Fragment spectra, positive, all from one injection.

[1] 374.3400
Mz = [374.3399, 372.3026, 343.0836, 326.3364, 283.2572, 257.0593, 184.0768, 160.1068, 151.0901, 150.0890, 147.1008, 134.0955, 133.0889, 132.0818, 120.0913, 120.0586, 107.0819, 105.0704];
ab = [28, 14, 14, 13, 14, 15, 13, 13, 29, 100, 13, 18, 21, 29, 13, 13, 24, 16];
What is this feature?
Tentative composition C25H44NO+. A better scan would help confirm this. Some main peaks are unassigned, so the spectrum may be mixed. Retention time: 9.7 min.

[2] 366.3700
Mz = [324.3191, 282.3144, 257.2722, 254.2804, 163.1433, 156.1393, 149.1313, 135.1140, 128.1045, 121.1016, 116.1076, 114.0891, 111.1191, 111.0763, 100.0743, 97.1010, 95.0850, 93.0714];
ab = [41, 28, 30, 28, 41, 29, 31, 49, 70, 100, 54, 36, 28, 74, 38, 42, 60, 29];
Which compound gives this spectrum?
Likely the lipid FA 24:1 amide (C24H47NO, [M+H]+). Some main peaks are unassigned, so the spectrum may be mixed. Retention time: 10.0 min.

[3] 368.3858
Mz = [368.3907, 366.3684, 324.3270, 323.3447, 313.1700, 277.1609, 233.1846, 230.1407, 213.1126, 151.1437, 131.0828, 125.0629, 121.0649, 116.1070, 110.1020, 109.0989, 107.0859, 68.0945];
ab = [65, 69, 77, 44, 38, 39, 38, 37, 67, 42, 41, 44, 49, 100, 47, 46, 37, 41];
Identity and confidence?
Tentative composition C24H50NO+. A better scan would help confirm this. Some main peaks are unassigned, so the spectrum may be mixed. Retention time: 10.3 min.

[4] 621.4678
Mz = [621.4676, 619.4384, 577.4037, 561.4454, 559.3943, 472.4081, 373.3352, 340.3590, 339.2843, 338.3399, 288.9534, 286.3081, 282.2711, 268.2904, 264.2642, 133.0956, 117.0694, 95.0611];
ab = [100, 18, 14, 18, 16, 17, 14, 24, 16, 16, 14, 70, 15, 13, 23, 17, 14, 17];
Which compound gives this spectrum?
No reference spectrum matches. No formula scored well. Neutral losses: C2H4O2 to 561.4454. Low-mass fragments fit 133.0956 C5H13N2O2+, 117.0694 C9H9+, 95.0611 C5H7N2+. Retention time: 9.7 min.

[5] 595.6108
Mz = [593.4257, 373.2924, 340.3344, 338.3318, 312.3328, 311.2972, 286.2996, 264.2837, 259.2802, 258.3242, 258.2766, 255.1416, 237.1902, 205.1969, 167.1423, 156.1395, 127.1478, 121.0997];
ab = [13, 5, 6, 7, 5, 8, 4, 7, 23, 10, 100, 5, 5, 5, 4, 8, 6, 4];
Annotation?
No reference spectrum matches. Ranked ion formulas (unconfirmed): C38H79N2O2+, score 0.17. Low-mass fragments fit 127.1478 C9H19+. Retention time: 9.5 min.

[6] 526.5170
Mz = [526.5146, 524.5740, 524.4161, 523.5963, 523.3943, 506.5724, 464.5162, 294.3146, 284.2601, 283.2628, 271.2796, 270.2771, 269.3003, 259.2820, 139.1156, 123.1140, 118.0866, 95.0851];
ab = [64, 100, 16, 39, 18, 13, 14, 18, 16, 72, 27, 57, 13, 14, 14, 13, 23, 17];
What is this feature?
Tentative composition C33H68NO3+. Some main peaks are unassigned, so the spectrum may be mixed. Retention time: 9.8 min.

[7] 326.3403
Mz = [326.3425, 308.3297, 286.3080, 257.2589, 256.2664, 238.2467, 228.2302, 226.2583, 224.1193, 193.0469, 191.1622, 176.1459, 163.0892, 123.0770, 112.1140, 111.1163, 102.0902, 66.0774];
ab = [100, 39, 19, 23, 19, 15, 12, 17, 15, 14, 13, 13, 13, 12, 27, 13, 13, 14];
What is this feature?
Tentative composition C21H44NO+. Some main peaks are unassigned, so the spectrum may be mixed. Retention time: 10.1 min.

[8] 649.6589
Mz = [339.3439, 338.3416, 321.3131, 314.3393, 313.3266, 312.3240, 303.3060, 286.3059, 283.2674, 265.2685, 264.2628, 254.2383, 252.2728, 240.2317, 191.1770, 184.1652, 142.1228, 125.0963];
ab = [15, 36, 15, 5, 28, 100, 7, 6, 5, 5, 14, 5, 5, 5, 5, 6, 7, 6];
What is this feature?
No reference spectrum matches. Ranked ion formulas (unconfirmed): C42H85N2O2+, score 0.23. Low-mass fragments fit 142.1228 C8H16NO+, 125.0963 C8H13O+. Retention time: 9.5 min.

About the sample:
Study organism: Homo sapiens
Acquired on: maXis
Sample: dose: pH 8
Dataset: WinCF pH Experiment Dec 2015
Tags: Cystic Fibrosis
